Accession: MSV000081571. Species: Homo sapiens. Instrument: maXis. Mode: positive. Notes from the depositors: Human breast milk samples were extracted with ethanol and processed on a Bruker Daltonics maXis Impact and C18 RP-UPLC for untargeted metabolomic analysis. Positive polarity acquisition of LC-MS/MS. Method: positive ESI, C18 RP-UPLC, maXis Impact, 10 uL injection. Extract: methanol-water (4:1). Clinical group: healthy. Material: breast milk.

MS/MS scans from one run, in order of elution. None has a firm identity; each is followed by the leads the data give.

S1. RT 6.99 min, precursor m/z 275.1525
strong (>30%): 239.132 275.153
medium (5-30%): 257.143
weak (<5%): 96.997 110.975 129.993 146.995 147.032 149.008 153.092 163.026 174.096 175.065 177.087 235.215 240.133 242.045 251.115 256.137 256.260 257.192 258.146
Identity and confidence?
Mass differences fit H2O to 257.143, 2 H2O to 239.132.

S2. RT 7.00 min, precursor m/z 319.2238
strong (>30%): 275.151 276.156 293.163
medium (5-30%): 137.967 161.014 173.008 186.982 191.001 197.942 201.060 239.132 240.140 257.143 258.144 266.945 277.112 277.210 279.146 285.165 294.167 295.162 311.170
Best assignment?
The ion is C18H32NaO3+. Another ion of the same compound would help confirm this. Much of the strong signal is not assigned to this ion.

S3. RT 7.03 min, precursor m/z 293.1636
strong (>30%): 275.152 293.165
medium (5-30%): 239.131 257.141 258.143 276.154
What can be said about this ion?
Mass differences fit H2O to 275.152, 3 H2O to 239.131.

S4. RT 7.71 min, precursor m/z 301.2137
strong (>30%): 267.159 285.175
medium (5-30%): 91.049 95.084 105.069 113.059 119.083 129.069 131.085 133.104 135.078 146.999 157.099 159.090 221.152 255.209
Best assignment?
Best ion formula, uncertain: C18H30NaO2+. This scan alone may not settle the call. Much of the strong signal is not assigned to this ion.

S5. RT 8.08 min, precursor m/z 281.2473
strong (>30%): 91.054 [C7H7+ (loss of C11H26O2)] 93.069 95.085 [C7H11+ (loss of C11H22O2)] 105.071 107.085 [C8H11+ (loss of C10H22O2)] 109.100 119.085 [C9H11+ (loss of C9H22O2)] 121.100 133.101 [C10H13+ (loss of C8H20O2)] 147.116 161.134 245.226 [C18H29+ (loss of 2 H2O)]
medium (5-30%): 81.069 [C6H9+] 97.062 97.101 [C7H13+ (loss of C11H20O2)] 123.118 135.119 137.095 149.132 [C11H17+ (loss of C7H16O2)] 163.147 [C12H19+ (loss of C6H14O2)] 175.147 189.162
Which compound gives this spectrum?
The ion is C18H33O2+. This scan alone may not settle the call. (p = 0.98)

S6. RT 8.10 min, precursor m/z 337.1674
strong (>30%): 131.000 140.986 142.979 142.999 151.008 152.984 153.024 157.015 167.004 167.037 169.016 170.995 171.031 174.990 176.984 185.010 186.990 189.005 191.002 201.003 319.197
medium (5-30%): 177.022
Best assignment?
Likely metal adduct ion. (p = 0.71)

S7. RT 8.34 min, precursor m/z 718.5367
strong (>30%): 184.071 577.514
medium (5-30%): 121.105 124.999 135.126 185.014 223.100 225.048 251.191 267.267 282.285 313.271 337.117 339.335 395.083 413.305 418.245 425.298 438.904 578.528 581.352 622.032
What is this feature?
The ion is C39H77NO8P+.

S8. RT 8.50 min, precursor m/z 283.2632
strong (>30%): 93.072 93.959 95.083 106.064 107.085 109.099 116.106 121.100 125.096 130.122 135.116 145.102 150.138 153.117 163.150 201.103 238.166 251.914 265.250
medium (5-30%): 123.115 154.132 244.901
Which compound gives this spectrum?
The ion is C18H35O2+. Much of the strong signal is not assigned to this ion.

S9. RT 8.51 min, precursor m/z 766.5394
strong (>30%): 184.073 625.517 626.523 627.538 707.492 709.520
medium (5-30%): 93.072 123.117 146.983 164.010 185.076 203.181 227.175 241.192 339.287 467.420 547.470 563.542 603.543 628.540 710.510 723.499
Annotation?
The ion is C43H77NO8P+.

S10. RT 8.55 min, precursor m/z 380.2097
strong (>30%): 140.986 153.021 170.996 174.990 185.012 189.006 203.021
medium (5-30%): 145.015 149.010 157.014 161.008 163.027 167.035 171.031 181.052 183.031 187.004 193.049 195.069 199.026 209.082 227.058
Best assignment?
Likely metal adduct ion. (p = 0.60)

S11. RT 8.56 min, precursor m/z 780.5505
strong (>30%): 146.981 184.073 [C5H15NO4P+] 575.504 [C37H67O4+] 597.487 598.489 721.477 [C41H70O8P+ (loss of C3H9N)] 722.545 [C42H77NO6P+ (loss of C2H2O2)] 780.556 [C44H79NO8P+ (precursor)]
medium (5-30%): 164.994 262.047 [C9H13NO6P+] 542.495 [C36H64NO2+] 576.505 577.515 595.462 598.554 [C40H72NO2+ (loss of C4H7O6P)] 599.503 [C39H67O4+ (loss of C5H12NO4P)] 599.558 600.511 722.478 723.486 [C40H70NO8P+•] 723.551
weak (<5%): 81.071 [C6H9+]
Annotation?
Best ion formula, uncertain: C44H79NO8P+. Likely class: Glycerophospholipids. (p = 0.58)

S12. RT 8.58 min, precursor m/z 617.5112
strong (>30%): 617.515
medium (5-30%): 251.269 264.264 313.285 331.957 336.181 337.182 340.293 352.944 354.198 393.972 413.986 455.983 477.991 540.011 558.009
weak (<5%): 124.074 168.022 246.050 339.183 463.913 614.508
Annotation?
Best ion formula, uncertain: C37H70NaO5+. This scan alone may not settle the call.

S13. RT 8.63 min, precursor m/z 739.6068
strong (>30%): 381.298
medium (5-30%): 184.072 341.305 [C21H41O3+] 382.301 599.499 600.513 601.516 [C39H69O4+ (loss of C3H15NaO4)]
What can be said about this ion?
The ion is C42H84NaO8+. This scan alone may not settle the call. (p = 0.94)

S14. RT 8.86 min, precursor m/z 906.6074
strong (>30%): 305.981 603.535 [C39H71O4+] 604.543 [C35H75NO4P+]
medium (5-30%): 146.985 164.007 184.072 [C9H12O4+•] 188.090 206.107 220.038 [C7H11NO5P+] 247.246 263.236 [C18H31O+] 268.009 [C10H6NO8+] 268.058 [C8H15NO7P+] 268.083 [C12H14NO6+] 284.005 [C10H6NO9+] 303.990 306.985 551.110 601.509 605.544 627.543 822.583 [C43H85NO11P+ (loss of C4H4O2)]
Identity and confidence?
Best ion formula, uncertain: C47H89NO13P+. Likely class: Glycerophospholipids. (p = 0.87)

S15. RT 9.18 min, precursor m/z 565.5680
strong (>30%): 282.283 299.307 [C18H39N2O+] 310.312 [C20H40NO+] 311.318
medium (5-30%): 91.055 [C7H7+] 177.977 184.075 227.182 235.916 237.108 263.096 281.303 283.282 309.331 309.362 327.337 [C20H43N2O+] 456.658 562.235 565.570 [C36H73N2O2+ (precursor)]
weak (<5%): 135.076 267.270 312.315
Best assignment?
The ion is C36H73N2O2+. Likely class: Fatty Acyls. This scan alone may not settle the call. (p = 0.97)

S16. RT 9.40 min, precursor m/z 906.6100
strong (>30%): 603.536 [C39H71O4+] 604.543 [C35H75NO4P+]
medium (5-30%): 152.065 220.039 263.246 305.982 605.545 822.566 [C46H81NO9P+ (loss of CH8O4)] 888.609
weak (<5%): 188.088 279.873 283.995 [C10H7NO7P+]
Annotation?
Tentatively CCCCCC=CCC=CCCCCCCCC(=O)OC(COC(=O)CCCCCCCCCCCCCCCCC)COP(=O)(O)OCCNCC1(O)OCC(O)C(O)C1O or a related isomer (C47H88NO13P, [M+H]+). Likely class: Glycerophospholipids. (p = 0.52).
Possible structures for C47H88NO13P [M+H]+ (probability): CCCCCC=CCC=CCCCCCCCC(=O)OC(COC(=O)CCCCCCCCCCCCCCCCC)COP(=O)(O)OCCNCC1(O)OCC(O)C(O)C1O (29%); other (71%)

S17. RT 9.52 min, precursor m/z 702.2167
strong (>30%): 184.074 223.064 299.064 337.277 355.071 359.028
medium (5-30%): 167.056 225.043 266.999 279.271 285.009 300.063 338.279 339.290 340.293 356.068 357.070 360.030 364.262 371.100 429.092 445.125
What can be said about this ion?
Likely siloxane background ion. (p = 0.95)

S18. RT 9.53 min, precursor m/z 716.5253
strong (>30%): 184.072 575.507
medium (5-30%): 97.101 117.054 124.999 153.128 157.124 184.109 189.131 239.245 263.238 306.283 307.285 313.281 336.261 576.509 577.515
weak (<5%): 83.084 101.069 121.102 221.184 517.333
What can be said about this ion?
The ion is C39H75NO8P+. This scan alone may not settle the call.

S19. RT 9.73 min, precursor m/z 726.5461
strong (>30%): 337.275 [C21H37O3+]
medium (5-30%): 94.074 119.087 121.101 [C9H13+] 133.100 149.129 163.150 164.020 184.073 [C5H15NO4P+] 266.285 [C18H36N+] 269.229 279.268 [C19H35O+] 292.299 [C20H38N+] 306.272 338.278 339.290 [C21H39O3+] 361.279 390.275 [C20H41NO4P+] 464.310 585.530 589.521 [C38H69O4+ (loss of C3H8NO3P)] 680.464
What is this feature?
Best ion formula, uncertain: C41H77NO7P+. Likely class: Glycerophospholipids. (p = 0.78)

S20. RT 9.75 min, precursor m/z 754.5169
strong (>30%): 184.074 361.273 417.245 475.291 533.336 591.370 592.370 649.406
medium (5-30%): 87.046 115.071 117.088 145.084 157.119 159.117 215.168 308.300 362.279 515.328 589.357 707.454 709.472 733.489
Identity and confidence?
Fragments with one fitting formula: 159.117 C12H15+.

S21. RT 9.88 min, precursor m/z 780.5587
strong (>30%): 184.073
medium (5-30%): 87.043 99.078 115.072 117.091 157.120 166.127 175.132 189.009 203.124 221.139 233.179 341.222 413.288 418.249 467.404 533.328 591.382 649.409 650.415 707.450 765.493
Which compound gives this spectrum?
Fragments with one fitting formula: 117.091 C6H13O2+, 87.043 C4H7O2+.

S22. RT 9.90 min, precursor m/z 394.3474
strong (>30%): 394.348 [C28H44N+ (precursor)]
medium (5-30%): 134.097 [C9H12N+]
weak (<5%): 133.086 135.093 148.106 174.988 265.180 267.129 322.256 323.260 [C23H33N+•] 324.265 336.275 355.248 356.258
Best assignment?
Tentatively DODPA, CC(C)(C)CC(C)(C)c1ccc(Nc2ccc(C(C)(C)CC(C)(C)C)cc2)cc1 or a related isomer (C28H43N, [M+H]+). This scan alone may not settle the call. (p = 0.64).
Possible structures for C28H43N [M+H]+ (probability): DODPA, CC(C)(C)CC(C)(C)c1ccc(Nc2ccc(C(C)(C)CC(C)(C)C)cc2)cc1 (43%); CCC(C)CC(C)(C)c1ccc(Nc2ccc(C(C)(C)CC(C)(C)C)cc2)cc1 (6%); other (51%)
